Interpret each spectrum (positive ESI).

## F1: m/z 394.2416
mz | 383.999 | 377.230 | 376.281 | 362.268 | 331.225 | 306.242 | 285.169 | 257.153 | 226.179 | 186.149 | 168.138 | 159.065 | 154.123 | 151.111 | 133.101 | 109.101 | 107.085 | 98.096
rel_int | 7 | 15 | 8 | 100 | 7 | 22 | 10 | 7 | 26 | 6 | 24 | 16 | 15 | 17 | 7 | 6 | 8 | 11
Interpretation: The ion is C18H36NO8+. This ion alone may not settle the call. Retention 963 s.

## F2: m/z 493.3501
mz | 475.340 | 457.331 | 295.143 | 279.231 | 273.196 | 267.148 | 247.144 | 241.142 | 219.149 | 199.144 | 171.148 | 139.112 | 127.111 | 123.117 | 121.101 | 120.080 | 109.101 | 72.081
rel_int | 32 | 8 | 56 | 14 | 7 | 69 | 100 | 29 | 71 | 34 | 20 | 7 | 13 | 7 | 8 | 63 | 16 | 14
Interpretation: Mass differences fit H2O to 475.340. Low-mass fragments fit 139.112 C9H15O+, 127.111 C8H15O+, 123.117 C9H15+, 121.101 C9H13+, 120.080 C8H10N+, 109.101 C8H13+, 72.081 C4H10N+. Possible markers: 120.080 (phenylalanine immonium). Retention 1025 s.

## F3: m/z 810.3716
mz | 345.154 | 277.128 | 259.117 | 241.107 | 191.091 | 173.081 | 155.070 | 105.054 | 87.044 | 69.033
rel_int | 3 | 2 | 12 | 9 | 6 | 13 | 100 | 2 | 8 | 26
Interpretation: Likely CC(O)CC(=O)OC(C)CC(=O)OC(C)CC(=O)OC(C)CC(=O)OC(C)CC(=O)OC(C)CC(=O)OC(C)CC(=O)OC(C)CC(=O)OC(C)CC(=O)O (C36H56O19, [M+NH4]+). Class: Carboxylic acids and derivatives. Estimated probability 0.74. Retention 990 s.
Ranked candidates for C36H56O19 [M+NH4]+: CC(O)CC(=O)OC(C)CC(=O)OC(C)CC(=O)OC(C)CC(=O)OC(C)CC(=O)OC(C)CC(=O)OC(C)CC(=O)OC(C)CC(=O)OC(C)CC(=O)O (0.74) | other (0.26)
Peaks: 259.117 C12H19O6+ | 241.107 C12H17O5+ | 191.091 C8H15O5+ | 173.081 C8H13O4+ | 155.070 C8H11O3+ | 87.044 C4H7O2+ | 69.033 C4H5O+

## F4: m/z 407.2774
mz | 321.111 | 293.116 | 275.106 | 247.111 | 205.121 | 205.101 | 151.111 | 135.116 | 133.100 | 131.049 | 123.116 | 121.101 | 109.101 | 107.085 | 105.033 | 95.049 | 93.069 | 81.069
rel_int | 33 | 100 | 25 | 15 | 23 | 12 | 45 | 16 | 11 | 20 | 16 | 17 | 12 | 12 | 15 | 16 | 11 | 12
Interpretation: Best ion formula, uncertain: C24H39O5+. Estimated probability 0.65. Retention 950 s.
Peaks: 205.121 C13H17O2+ | 205.101 C16H13+ | 151.111 C10H15O+ | 135.116 C10H15+ | 133.100 C10H13+ | 131.049 C9H7O+ | 123.116 C9H15+ | 121.101 C9H13+ | 109.101 C8H13+ | 107.085 C8H11+ | 105.033 C7H5O+ | 95.049 C6H7O+ | 93.069 C7H9+ | 81.069 C6H9+

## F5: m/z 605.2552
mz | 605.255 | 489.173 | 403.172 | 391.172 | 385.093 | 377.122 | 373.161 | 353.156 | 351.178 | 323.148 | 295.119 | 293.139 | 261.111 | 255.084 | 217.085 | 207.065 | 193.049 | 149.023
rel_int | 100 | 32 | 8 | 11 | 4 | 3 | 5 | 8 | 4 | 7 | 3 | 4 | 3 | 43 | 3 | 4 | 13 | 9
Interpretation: C29H42NaO12+; most likely C29H42O12 as [M+Na]+. No structure assigned. This scan alone may not settle the call. Estimated probability 0.80. Retention 956 s.
Peaks: 605.255 C29H42NaO12+ (precursor) | 489.173 C23H30NaO10+ | 403.172 C20H28NaO7+ | 391.172 C19H28NaO7+ | 377.122 C19H21O8+ | 373.161 C19H26NaO6+ | 353.156 C16H26NaO7+ | 351.178 C17H28NaO6+ | 323.148 C17H23O6+ | 261.111 C15H17O4+ | 255.084 C10H16NaO6+ | 217.085 C13H13O3+ | 207.065 C11H11O4+ | 193.049 C10H9O4+ | 149.023 C8H5O3+

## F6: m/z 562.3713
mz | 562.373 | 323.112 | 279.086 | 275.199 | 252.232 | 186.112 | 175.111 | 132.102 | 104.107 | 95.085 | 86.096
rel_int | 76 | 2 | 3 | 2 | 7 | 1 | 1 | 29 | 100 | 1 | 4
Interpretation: Best ion formula, uncertain: C32H52NO7+. Estimated probability 0.85. Retention 1026 s.
Peaks: 562.373 C32H52NO7+ (precursor) | 252.232 C16H30NO+ | 132.102 C6H14NO2+ | 104.107 C5H14NO+

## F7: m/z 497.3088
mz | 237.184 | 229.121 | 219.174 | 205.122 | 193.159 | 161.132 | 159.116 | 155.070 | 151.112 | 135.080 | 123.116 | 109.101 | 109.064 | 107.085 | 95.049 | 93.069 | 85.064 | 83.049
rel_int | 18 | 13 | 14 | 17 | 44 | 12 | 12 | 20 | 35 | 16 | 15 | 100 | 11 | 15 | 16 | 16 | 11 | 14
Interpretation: C27H45O8+; most likely C27H44O8 as [M+H]+. No structure assigned. Estimated probability 0.82. Retention 960 s.
Peaks: 237.184 C15H25O2+ | 229.121 C15H17O2+ | 219.174 C15H23O+ | 205.122 C13H17O2+ | 193.159 C13H21O+ | 161.132 C12H17+ | 159.116 C12H15+ | 155.070 C8H11O3+ | 151.112 C10H15O+ | 135.080 C9H11O+ | 123.116 C9H15+ | 109.101 C8H13+ | 109.064 C7H9O+ | 107.085 C8H11+ | 95.049 C6H7O+ | 93.069 C7H9+ | 85.064 C5H9O+ | 83.049 C5H7O+

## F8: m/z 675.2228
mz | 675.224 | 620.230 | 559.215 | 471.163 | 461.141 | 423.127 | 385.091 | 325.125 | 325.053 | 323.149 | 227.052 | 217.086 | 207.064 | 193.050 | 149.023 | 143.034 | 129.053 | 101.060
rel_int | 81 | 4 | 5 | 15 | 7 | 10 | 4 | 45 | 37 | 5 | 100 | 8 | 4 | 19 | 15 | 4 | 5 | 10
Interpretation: C31H40NaO15+; most likely C31H40O15 as [M+Na]+. No structure assigned. Estimated probability 0.84. Retention 947 s.
Peaks: 675.224 C31H40NaO15+ (precursor) | 471.163 C25H27O9+ | 461.141 C21H26NaO10+ | 423.127 C20H23O10+ | 385.091 C20H17O8+ | 325.125 C14H22NaO7+ | 325.053 C12H14NaO9+ | 323.149 C17H23O6+ | 227.052 C8H12NaO6+ | 217.086 C13H13O3+ | 193.050 C10H9O4+ | 149.023 C8H5O3+ | 143.034 C6H7O4+ | 129.053 C4H10NaO3+ | 101.060 C5H9O2+

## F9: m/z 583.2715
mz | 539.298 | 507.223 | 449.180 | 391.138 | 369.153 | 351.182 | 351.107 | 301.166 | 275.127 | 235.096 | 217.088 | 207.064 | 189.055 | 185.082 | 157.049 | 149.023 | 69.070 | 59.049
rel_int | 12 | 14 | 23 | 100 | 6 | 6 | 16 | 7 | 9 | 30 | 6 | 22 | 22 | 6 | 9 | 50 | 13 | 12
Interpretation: Best ion formula, uncertain: C29H43O12+. Estimated probability 0.51. Retention 998 s.
Peaks: 449.180 C23H29O9+ | 391.138 C20H23O8+ | 369.153 C18H25O8+ | 351.107 C17H19O8+ | 275.127 C16H19O4+ | 235.096 C13H15O4+ | 207.064 C11H11O4+ | 189.055 C11H9O3+ | 157.049 C7H9O4+ | 149.023 C8H5O3+ | 69.070 C5H9+ | 59.049 C3H7O+

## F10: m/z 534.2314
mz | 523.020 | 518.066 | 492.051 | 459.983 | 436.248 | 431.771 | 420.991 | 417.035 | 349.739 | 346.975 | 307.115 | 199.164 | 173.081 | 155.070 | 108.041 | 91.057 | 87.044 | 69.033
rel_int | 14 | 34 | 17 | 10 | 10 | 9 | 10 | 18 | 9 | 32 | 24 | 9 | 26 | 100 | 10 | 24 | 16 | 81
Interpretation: C27H36NO10+; most likely C27H32O10 as [M+NH4]+. No structure assigned. This scan alone may not settle the call. Estimated probability 0.87. Retention 972 s.
Peaks: 173.081 C8H13O4+ | 155.070 C8H11O3+ | 87.044 C4H7O2+ | 69.033 C4H5O+

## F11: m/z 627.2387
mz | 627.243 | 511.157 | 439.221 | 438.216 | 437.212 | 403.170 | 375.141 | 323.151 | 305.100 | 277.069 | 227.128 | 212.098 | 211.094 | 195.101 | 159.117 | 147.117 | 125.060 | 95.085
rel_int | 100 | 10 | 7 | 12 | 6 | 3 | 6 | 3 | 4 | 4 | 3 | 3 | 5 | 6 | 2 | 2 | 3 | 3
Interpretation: Best ion formula, uncertain: C31H40NaO12+. Estimated probability 0.63. Retention 981 s.
Peaks: 627.243 C31H40NaO12+ (precursor) | 511.157 C25H28NaO10+ | 437.212 C21H34NaO8+ | 375.141 C18H24NaO7+ | 305.100 C14H18NaO6+ | 211.094 C9H16NaO4+ | 195.101 C11H15O3+ | 159.117 C12H15+ | 147.117 C11H15+ | 125.060 C7H9O2+ | 95.085 C7H11+

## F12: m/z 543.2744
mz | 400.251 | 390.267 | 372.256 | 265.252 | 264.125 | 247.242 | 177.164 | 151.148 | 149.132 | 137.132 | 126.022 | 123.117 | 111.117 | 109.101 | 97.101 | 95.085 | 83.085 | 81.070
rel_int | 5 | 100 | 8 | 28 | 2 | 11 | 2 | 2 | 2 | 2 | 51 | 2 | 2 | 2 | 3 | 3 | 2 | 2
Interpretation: C23H47N2O8S2+; most likely C23H46N2O8S2 as [M+H]+. No structure assigned. Estimated probability 0.78. Retention 1019 s.
Peaks: 400.251 C21H38NO4S+ | 390.267 C20H40NO4S+ | 372.256 C20H38NO3S+ | 265.252 C18H33O+ | 247.242 C18H31+ | 126.022 C2H8NO3S+

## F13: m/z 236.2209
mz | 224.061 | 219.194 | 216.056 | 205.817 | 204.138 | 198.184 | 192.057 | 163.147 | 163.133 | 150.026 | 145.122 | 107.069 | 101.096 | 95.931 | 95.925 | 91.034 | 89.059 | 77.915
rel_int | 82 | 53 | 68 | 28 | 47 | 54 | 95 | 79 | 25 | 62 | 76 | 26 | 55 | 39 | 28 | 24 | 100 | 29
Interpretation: C12H30NO3+; most likely C12H26O3 as [M+NH4]+. No structure assigned. Retention 977 s.

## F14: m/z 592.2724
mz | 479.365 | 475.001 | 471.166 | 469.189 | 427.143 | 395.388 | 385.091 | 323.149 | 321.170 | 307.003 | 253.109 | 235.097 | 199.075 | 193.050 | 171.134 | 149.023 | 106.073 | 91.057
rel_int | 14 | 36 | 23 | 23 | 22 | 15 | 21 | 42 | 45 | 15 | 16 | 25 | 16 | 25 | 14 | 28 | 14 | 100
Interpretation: The ion is C30H42NO11+. This scan alone may not settle the call. Retention 1016 s.

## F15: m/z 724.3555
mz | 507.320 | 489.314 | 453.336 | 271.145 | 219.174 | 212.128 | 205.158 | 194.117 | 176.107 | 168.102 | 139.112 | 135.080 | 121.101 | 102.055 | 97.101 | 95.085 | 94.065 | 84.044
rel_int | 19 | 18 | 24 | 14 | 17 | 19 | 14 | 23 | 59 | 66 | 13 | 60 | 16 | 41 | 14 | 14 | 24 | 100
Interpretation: Ranked ion formulas (unconfirmed): C33H60NO12P2+ 0.67; C42H50N3O8+ 0.32. If right, neutral C33H59NO12P2, [M+H]+. Under C33H60NO12P2+: fragment formulas: 453.336 C30H45O3+, 271.145 C14H24O3P+, 219.174 C15H23O+, 212.128 C11H18NO3+, 205.158 C14H21O+, 194.117 C11H16NO2+, 176.107 C11H14NO+, 168.102 C9H14NO2+, 139.112 C9H15O+, 135.080 C9H11O+, 121.101 C9H13+, 102.055 C4H8NO2+, 97.101 C7H13+, 95.085 C7H11+, 94.065 C6H8N+, 84.044 C4H6NO+. Retention 1014 s.

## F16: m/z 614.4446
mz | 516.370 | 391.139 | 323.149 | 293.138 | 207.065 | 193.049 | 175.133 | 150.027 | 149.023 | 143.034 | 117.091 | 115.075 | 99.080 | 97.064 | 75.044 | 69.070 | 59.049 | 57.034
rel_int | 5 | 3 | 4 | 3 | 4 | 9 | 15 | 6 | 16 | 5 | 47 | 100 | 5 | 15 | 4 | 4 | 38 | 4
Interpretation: C30H64NO11+; most likely C30H60O11 as [M+NH4]+. No structure assigned. Estimated probability 0.86. Retention 947 s.
Peaks: 207.065 C11H11O4+ | 193.049 C10H9O4+ | 175.133 C9H19O3+ | 149.023 C8H5O3+ | 143.034 C6H7O4+ | 117.091 C6H13O2+ | 115.075 C6H11O2+ | 99.080 C6H11O+ | 97.064 C6H9O+ | 69.070 C5H9+ | 59.049 C3H7O+

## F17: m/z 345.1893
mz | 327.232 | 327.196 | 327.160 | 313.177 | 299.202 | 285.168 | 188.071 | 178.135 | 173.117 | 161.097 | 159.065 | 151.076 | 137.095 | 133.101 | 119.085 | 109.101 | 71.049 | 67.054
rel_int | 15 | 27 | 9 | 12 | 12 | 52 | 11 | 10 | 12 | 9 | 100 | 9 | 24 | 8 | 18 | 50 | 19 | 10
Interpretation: Best ion formula, uncertain: C17H29O7+. Retention 966 s.
Peaks: 178.135 C12H18O+• | 173.117 C9H17O3+ | 159.065 C7H11O4+ | 151.076 C9H11O2+ | 137.095 C9H13O+ | 133.101 C10H13+ | 119.085 C9H11+ | 109.101 C8H13+ | 71.049 C4H7O+ | 67.054 C5H7+

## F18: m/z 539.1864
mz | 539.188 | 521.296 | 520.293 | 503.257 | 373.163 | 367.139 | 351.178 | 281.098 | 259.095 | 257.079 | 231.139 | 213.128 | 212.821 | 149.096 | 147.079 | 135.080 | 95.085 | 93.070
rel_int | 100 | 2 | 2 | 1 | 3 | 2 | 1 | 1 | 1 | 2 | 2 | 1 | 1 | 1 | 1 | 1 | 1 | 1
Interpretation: Best ion formula, uncertain: C27H32NaO10+. Estimated probability 0.78. Retention 974 s.
Peaks: 539.188 C27H32NaO10+ (precursor) | 373.163 C21H25O6+ | 367.139 C18H23O8+ | 281.098 C12H18NaO6+ | 259.095 C15H15O4+ | 257.079 C13H14NaO4+ | 149.096 C10H13O+ | 147.079 C10H11O+ | 135.080 C9H11O+ | 95.085 C7H11+ | 93.070 C7H9+

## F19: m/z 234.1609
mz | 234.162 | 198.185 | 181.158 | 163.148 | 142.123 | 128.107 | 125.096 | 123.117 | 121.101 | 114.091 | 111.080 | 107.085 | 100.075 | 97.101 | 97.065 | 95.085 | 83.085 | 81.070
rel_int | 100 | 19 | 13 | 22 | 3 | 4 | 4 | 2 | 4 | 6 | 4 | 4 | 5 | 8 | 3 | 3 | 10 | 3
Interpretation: Best ion formula, uncertain: C12H25ClNO+. Estimated probability 0.79. Retention 965 s.
Peaks: 234.162 C12H25ClNO+ (precursor) | 198.185 C12H24NO+ | 142.123 C8H16NO+ | 128.107 C7H14NO+ | 125.096 C8H13O+ | 123.117 C9H15+ | 121.101 C9H13+ | 114.091 C6H12NO+ | 111.080 C7H11O+ | 107.085 C8H11+ | 100.075 C5H10NO+ | 97.101 C7H13+ | 97.065 C6H9O+ | 95.085 C7H11+ | 83.085 C6H11+ | 81.070 C6H9+

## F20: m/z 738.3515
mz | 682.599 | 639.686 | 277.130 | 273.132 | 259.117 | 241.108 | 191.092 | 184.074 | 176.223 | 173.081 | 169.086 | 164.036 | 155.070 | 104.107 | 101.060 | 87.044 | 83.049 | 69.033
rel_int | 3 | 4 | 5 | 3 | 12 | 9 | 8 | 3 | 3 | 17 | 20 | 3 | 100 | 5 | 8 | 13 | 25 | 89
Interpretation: C33H56NO17+; most likely C33H52O17 as [M+NH4]+. No structure assigned. Class: Carboxylic acids and derivatives. Estimated probability 0.75. Retention 975 s.
Ranked candidates for C33H52O17 [M+NH4]+: COC(=O)CC(C)OC(=O)CC(C)OC(=O)CC(C)OC(=O)CC(C)OC(=O)CC(C)OC(=O)CC(C)OC(=O)CC(C)OC(=O)CC(C)O (in silico) (0.20) | other (0.80)
Peaks: 259.117 C12H19O6+ | 173.081 C8H13O4+ | 169.086 C9H13O3+ | 155.070 C8H11O3+ | 101.060 C5H9O2+ | 87.044 C4H7O2+ | 83.049 C5H7O+ | 69.033 C4H5O+

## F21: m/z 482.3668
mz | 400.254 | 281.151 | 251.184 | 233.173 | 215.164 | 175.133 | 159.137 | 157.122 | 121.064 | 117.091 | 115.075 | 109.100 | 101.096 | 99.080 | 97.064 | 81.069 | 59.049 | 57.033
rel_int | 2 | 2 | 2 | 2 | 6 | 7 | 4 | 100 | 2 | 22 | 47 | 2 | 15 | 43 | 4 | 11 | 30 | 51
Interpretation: C24H52NO8+; most likely C24H48O8 as [M+NH4]+. No structure assigned. Estimated probability 0.87. Retention 970 s.
Ranked candidates for C24H48O8 [M+NH4]+: C=CCOCC(C)OCC(C)OCC(C)OCC(C)OCC(C)OCC(C)OCC(C)O (in silico) (0.22) | other (0.78)
Peaks: 215.164 C12H23O3+ | 175.133 C9H19O3+ | 159.137 C9H19O2+ | 157.122 C9H17O2+ | 117.091 C6H13O2+ | 115.075 C6H11O2+ | 101.096 C6H13O+ | 99.080 C6H11O+ | 81.069 C6H9+ | 59.049 C3H7O+ | 57.033 C3H5O+

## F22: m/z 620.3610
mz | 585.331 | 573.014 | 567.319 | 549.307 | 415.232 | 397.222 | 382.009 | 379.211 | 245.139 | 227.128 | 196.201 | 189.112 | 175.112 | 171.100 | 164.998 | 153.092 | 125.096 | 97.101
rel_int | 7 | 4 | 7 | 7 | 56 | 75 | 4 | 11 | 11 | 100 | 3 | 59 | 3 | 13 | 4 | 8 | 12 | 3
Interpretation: Best ion formula, uncertain: C30H54NO12+. Retention 983 s.
Peaks: 415.232 C21H35O8+ | 397.222 C21H33O7+ | 227.128 C12H19O4+ | 189.112 C9H17O4+ | 171.100 C9H15O3+ | 153.092 C9H13O2+ | 125.096 C8H13O+

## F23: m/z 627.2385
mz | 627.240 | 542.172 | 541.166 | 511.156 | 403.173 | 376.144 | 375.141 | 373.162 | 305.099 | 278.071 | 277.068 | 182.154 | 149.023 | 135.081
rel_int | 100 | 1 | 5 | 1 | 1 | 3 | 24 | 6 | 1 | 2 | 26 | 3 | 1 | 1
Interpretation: C31H40NaO12+; most likely C31H40O12 as [M+Na]+. No structure assigned. Estimated probability 0.89. Retention 957 s.
Peaks: 627.240 C31H40NaO12+ (precursor) | 541.166 C26H30NaO11+ | 511.156 C25H28NaO10+ | 375.141 C18H24NaO7+ | 373.162 C19H26NaO6+ | 277.068 C12H14NaO6+

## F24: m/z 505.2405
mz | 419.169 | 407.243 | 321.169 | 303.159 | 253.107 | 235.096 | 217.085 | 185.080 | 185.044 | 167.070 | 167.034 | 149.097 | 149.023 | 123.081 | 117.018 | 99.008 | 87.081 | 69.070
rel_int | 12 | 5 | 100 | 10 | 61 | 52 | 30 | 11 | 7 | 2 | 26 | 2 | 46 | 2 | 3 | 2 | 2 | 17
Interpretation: Best ion formula, uncertain: C27H37O9+. Estimated probability 0.64. Retention 1024 s.
Peaks: 419.169 C22H27O8+ | 407.243 C23H35O6+ | 321.169 C18H25O5+ | 303.159 C18H23O4+ | 253.107 C13H17O5+ | 235.096 C13H15O4+ | 217.085 C13H13O3+ | 185.080 C9H13O4+ | 185.044 C8H9O5+ | 167.034 C8H7O4+ | 149.023 C8H5O3+ | 69.070 C5H9+

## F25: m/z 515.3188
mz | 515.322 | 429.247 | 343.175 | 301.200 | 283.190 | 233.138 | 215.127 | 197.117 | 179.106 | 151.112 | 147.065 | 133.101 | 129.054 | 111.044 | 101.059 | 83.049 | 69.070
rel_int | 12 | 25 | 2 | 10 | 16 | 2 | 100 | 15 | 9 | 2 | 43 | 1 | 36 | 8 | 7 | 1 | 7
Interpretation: Ranked ion formulas (unconfirmed): C27H47O9+ 0.90. Under C27H47O9+: main product ions: 429.247 C22H37O8+, 301.200 C16H29O5+, 283.190 C16H27O4+, 215.127 C11H19O4+, 197.117 C11H17O3+, 179.106 C11H15O2+, 147.065 C6H11O4+, 129.054 C6H9O3+, 111.044 C6H7O2+, 101.059 C5H9O2+, 69.070 C5H9+. Retention 1015 s.

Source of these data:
Source given for the study: environmental samples
Instrument: LTQ Orbitrap Elite
Study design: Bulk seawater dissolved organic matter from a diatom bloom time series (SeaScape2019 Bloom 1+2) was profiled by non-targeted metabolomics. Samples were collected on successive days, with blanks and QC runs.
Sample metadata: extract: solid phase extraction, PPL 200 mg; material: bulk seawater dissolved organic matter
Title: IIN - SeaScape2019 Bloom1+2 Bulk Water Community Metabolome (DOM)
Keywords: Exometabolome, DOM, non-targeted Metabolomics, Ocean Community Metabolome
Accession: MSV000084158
